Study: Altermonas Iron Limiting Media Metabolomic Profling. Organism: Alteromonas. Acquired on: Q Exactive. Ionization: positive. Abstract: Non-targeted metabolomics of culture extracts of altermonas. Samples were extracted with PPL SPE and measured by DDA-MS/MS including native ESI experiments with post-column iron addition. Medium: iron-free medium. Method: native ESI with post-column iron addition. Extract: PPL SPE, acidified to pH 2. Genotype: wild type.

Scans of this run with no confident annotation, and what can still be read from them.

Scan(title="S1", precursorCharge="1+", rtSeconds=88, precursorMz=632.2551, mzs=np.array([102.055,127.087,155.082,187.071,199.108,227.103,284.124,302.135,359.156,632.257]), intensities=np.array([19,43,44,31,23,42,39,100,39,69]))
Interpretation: Fragments with one fitting formula: 127.087 C6H11N2O+, 102.055 C4H8NO2+.

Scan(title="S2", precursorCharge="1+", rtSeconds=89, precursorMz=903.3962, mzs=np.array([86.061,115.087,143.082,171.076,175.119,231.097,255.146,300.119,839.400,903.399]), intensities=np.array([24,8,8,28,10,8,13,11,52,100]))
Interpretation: Fragments with one fitting formula: 171.076 C7H11N2O3+, 143.082 C6H11N2O2+, 115.087 C5H11N2O+, 86.061 C4H8NO+.

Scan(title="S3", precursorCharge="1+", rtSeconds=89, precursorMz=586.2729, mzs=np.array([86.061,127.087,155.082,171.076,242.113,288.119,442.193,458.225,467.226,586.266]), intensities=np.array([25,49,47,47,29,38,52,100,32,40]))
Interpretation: Fragments with one fitting formula: 171.076 C7H11N2O3+, 127.087 C6H11N2O+, 86.061 C4H8NO+.

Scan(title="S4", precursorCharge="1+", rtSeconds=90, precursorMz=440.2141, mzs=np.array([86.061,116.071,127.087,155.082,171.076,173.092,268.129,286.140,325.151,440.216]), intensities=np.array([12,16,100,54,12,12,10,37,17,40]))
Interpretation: Likely NCC(=O)N1CCCC1C(=O)N1CC(O)CC1C(=O)NCC(=O)N1CCCC1C(=O)O or a close isomer (C19H29N5O7, [M+H]+). Estimated probability 0.72.
Chance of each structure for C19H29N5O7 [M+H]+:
NCC(=O)N1CCCC1C(=O)N1CC(O)CC1C(=O)NCC(=O)N1CCCC1C(=O)O (0.72)
not listed (0.28)
Assigned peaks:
86.061 C4H8NO+
116.071 C5H10NO2+
127.087 C6H11N2O+
155.082 C7H11N2O2+
171.076 C7H11N2O3+
173.092 C7H13N2O3+
268.129 C12H18N3O4+
286.140 C12H20N3O5+
325.151 C14H21N4O5+
440.216 C19H30N5O7+ (precursor)

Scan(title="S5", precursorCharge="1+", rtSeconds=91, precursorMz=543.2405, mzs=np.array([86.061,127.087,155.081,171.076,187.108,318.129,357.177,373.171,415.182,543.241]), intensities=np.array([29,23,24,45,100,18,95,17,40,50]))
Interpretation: Ion C22H35N6O10+, likely [M+H]+ of C22H34N6O10; structure open. A better scan would help confirm this. Estimated probability 0.72.
Chance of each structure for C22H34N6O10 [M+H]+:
CC(NC(=O)CNC(=O)C(CCC(=O)O)NC(=O)C1CCCN1C(=O)CNC(=O)C1CC(O)CN1)C(=O)O (in silico) (0.11)
not listed (0.89)
Assigned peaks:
86.061 C4H8NO+
127.087 C6H11N2O+
155.081 C7H11N2O2+
171.076 C7H11N2O3+
187.108 C8H15N2O3+
318.129 C12H20N3O7+
373.171 C15H25N4O7+
415.182 C17H27N4O8+
543.241 C22H35N6O10+ (precursor)

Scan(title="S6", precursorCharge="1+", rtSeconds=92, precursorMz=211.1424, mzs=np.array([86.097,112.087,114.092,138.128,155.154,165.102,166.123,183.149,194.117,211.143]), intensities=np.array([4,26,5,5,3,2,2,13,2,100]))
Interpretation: Fragments with one fitting formula: 155.154 C9H19N2+, 138.128 C9H16N+, 114.092 C6H12NO+, 86.097 C5H12N+.

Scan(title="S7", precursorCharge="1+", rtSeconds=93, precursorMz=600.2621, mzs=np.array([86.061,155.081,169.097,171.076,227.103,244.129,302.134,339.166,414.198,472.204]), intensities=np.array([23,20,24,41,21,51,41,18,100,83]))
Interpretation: Fragments with one fitting formula: 171.076 C7H11N2O3+, 86.061 C4H8NO+. Ranked ion formulas (unconfirmed): C23H42N3O15+ 0.47.

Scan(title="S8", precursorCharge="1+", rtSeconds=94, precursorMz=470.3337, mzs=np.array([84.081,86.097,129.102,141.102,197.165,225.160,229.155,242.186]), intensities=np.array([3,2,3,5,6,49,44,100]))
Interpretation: Tentative composition C23H44N5O5+. Estimated probability 0.76.
Assigned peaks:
141.102 C7H13N2O+
197.165 C11H21N2O+
225.160 C12H21N2O2+
229.155 C11H21N2O3+
242.186 C12H24N3O2+
